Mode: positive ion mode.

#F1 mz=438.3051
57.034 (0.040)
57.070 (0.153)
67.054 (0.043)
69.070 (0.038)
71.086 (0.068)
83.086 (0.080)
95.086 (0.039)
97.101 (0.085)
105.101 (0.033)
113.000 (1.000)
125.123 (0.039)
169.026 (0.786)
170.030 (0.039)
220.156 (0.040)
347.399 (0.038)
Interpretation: Ion formula probably C22H46O6P+. The selected precursor is its M+1 isotope peak. RT = 8.6 min

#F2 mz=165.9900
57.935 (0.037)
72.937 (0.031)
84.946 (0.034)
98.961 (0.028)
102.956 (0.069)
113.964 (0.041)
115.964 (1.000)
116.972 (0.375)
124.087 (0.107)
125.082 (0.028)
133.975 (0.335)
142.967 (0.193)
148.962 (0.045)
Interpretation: Reads as inorganic or metal-containing ion. RT = 8.7 min

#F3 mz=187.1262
71.091 (0.040)
83.086 (0.322) [C6H11+]
85.965 (0.044)
88.022 (1.000) [C3H6NS+ (C6H13N lost)]
113.000 (0.712)
122.965 (0.067)
142.069 (0.075) [C7H12NS+ (C2H7N lost)]
145.819 (0.048)
164.985 (0.058)
187.126 (0.426) [C9H19N2S+ (precursor)]
Interpretation: Ion C9H19N2S+, likely [M+H]+ of C9H18N2S; structure open. A better scan would help confirm this. RT = 8.7 min.
Ranked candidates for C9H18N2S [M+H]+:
CSCC(N)=NC1CCCCC1 (in silico), p=0.07
3-cyclohexyl-1,1-dimethylthiourea, CN(C)C(=S)NC1CCCCC1, p=0.06
3-butyl-2,3,6,7-tetrahydro-1,4-thiazepin-5-amine, CCCCC1CSCCC(N)=N1, p=0.05
other, p=0.82

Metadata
Species: Mus musculus
Acquired on: Q Exactive
This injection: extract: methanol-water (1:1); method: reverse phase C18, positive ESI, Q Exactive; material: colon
Project: ABX 3D Mouse Plates 1-16
